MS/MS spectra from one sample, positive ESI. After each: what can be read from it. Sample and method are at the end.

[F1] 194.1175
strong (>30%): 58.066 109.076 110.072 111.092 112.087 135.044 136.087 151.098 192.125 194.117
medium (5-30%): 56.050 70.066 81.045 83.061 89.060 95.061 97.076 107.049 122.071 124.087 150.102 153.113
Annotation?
The ion is C11H16NO2+. This scan alone may not settle the call. Retention time: 251 s.

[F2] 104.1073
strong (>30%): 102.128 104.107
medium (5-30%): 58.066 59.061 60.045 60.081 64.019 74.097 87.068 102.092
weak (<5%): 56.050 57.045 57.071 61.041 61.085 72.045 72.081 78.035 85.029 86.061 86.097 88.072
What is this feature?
Tentative composition C5H14NO+. May be an in-source fragment. Retention time: 250 s.

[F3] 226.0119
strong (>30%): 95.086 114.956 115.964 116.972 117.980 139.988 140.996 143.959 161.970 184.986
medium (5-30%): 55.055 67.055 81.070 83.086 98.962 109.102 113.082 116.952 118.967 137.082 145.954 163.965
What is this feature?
Not annotated. Retention time: 247 s.

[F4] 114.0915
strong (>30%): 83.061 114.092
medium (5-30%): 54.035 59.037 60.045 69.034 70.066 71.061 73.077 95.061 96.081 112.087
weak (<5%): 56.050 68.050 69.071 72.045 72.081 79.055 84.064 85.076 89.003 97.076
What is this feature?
Likely formula C6H11NO ([M+H]+, ion C6H12NO+). Some main peaks are unassigned, so the spectrum may be mixed. Retention time: 252 s.

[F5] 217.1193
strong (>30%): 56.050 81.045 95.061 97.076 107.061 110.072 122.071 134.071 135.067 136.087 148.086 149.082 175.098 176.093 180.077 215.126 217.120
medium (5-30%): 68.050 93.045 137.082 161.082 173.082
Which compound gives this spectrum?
Tentative composition C10H13N6+. This scan alone may not settle the call. Retention time: 252 s.
Peak assignments: 56.050 C3H6N+ | 68.050 C4H6N+ | 81.045 C4H5N2+ | 93.045 C5H5N2+ | 95.061 C5H7N2+ | 97.076 C5H9N2+ | 107.061 C6H7N2+ | 110.072 C5H8N3+ | 122.071 C6H8N3+ (loss of C4H5N3) | 134.071 C7H8N3+ (loss of C3H5N3) | 135.067 C6H7N4+ (loss of C4H6N2) | 136.087 C7H10N3+ (loss of C3H3N3) | 137.082 C6H9N4+ (loss of C4H4N2) | 148.086 C8H10N3+ (loss of C2H3N3) | 149.082 C7H9N4+ (loss of C3H4N2) | 161.082 C8H9N4+ (loss of C2H4N2) | 173.082 C9H9N4+ (loss of CH4N2) | 175.098 C9H11N4+ (loss of CH2N2) | 176.093 C8H10N5+ (loss of C2H3N) | 217.120 precursor

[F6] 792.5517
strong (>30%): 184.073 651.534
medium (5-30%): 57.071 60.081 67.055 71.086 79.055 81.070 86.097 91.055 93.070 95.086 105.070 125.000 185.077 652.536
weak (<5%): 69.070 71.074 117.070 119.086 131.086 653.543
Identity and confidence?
Tentative composition C45H79NO8P+. Class: Glycerophospholipids. Retention time: 249 s.
Peak assignments: 57.071 C4H9+ | 60.081 C3H10N+ | 67.055 C5H7+ | 69.070 C5H9+ | 71.086 C5H11+ | 79.055 C6H7+ | 81.070 C6H9+ | 86.097 C5H12N+ | 91.055 C7H7+ | 93.070 C7H9+ | 95.086 C7H11+ | 105.070 C8H9+ | 117.070 C9H9+ | 119.086 C9H11+ | 125.000 C2H6O4P+ | 131.086 C10H11+ | 184.073 C5H15NO4P+

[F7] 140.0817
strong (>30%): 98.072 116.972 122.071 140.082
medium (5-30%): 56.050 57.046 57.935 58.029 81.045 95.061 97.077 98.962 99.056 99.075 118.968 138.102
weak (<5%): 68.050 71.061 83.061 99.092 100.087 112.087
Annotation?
Likely formula C6H9N3O ([M+H]+, ion C6H10N3O+). Retention time: 249 s.
Peak assignments: 56.050 C3H6N+ (loss of C3H4N2O) | 57.046 C2H5N2+ (loss of C4H5NO) | 58.029 C2H4NO+ (loss of C4H6N2) | 71.061 C3H7N2+ (loss of C3H3NO) | 81.045 C4H5N2+ (loss of C2H5NO) | 95.061 C5H7N2+ (loss of CH3NO) | 97.077 C5H9N2+ (loss of HNCO) | 98.072 C4H8N3+ (loss of C2H2O) | 99.056 C4H7N2O+ (loss of C2H3N) | 112.087 C5H10N3+ (loss of CO) | 122.071 C6H8N3+ (loss of H2O) | 140.082 precursor

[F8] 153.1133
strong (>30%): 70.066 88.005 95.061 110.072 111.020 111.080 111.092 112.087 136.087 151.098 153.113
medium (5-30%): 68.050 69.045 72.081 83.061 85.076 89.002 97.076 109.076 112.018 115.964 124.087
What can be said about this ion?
Tentative composition C7H13N4+. Retention time: 250 s.
Peak assignments: 68.050 C4H6N+ (loss of C3H7N3) | 69.045 C3H5N2+ (loss of C4H8N2) | 70.066 C4H8N+ (loss of C3H5N3) | 72.081 C4H10N+ (loss of C3H3N3) | 83.061 C4H7N2+ (loss of C3H6N2) | 85.076 C4H9N2+ (loss of C3H4N2) | 95.061 C5H7N2+ (loss of C2H6N2) | 97.076 C5H9N2+ (loss of C2H4N2) | 109.076 C6H9N2+ (loss of CH4N2) | 110.072 C5H8N3+ (loss of C2H5N) | 111.092 C6H11N2+ (loss of CH2N2) | 112.087 C5H10N3+ (loss of C2H3N) | 124.087 C6H10N3+ (loss of CH3N) | 136.087 C7H10N3+ (loss of NH3) | 153.113 precursor

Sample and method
Organism or sample type: Mus musculus
Instrument: Q Exactive
Preparation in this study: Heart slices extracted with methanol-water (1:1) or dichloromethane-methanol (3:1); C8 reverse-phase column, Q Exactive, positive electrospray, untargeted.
Method: C8 column, positive mode, Q Exactive
Extract: methanol-water (1:1)
Latitude and longitude as deposited: 35.19 N, 97.44 W
Material: heart slices
Project: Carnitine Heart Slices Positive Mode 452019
